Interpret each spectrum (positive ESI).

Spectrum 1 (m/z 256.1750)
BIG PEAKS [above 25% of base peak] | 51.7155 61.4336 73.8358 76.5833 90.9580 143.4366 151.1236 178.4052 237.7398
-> Composition C10H26NO6+; not identified further. Another ion of the same compound would help confirm this. Much of the strong signal is not assigned to this ion. Elutes at 6.7 min. Energy setting: 50.

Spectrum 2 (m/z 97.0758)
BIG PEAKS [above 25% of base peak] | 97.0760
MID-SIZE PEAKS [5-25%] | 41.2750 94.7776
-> Composition C5H9N2+; not identified further. A better scan would help confirm this. Elutes at 6.7 min. Energy setting: 50.

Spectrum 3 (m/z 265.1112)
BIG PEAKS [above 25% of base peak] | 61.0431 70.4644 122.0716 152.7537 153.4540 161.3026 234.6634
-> Ion formula probably C12H17N4OS+. A better scan would help confirm this. Much of the strong signal is not assigned to this ion. Elutes at 6.7 min. Energy setting: 50.

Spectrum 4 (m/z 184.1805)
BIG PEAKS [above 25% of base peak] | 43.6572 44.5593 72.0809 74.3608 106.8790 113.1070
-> C10H22N3+; most likely C10H21N3 as [M+H]+. No structure assigned. Much of the strong signal is not assigned to this ion. Elutes at 6.8 min. Energy setting: 50.

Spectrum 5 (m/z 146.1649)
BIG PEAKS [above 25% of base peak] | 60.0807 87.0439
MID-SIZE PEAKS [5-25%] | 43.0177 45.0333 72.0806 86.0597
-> Main product ions: 72.0806 C4H10N+, 60.0807 C3H10N+. Composition C7H20N3+; not identified further. The spectrum may be mixed. Elutes at 6.7 min. Energy setting: 50.

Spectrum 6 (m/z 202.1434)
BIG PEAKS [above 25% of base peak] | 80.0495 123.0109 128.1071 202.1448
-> C10H20NO3+; most likely C10H19NO3 as [M+H]+. No structure assigned. (p = 0.76) The spectrum may be mixed. Elutes at 6.7 min. Energy setting: 50.

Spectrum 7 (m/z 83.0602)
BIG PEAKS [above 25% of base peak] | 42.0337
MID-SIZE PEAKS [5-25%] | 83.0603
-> Composition C4H7N2+; not identified further. A better scan would help confirm this. (p = 0.98). Elutes at 6.8 min. Energy setting: 50.

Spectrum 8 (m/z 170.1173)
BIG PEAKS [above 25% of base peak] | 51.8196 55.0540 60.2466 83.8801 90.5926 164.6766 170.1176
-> Ion formula probably C9H16NO2+. A better scan would help confirm this. Much of the strong signal is not assigned to this ion. Elutes at 6.8 min. Energy setting: 50.

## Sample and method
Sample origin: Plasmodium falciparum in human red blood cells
Mass spectrometer: Thermo Orbitrap Exploris 240
Run details: dose: 41 µM; strain: PfD7-GFP; time: 12 h; health: infected; material: red blood cells; chromatography: HILIC; Atlantis Premier BEH Z-HILIC (100 x 2.1mm, 1.7um)
Project: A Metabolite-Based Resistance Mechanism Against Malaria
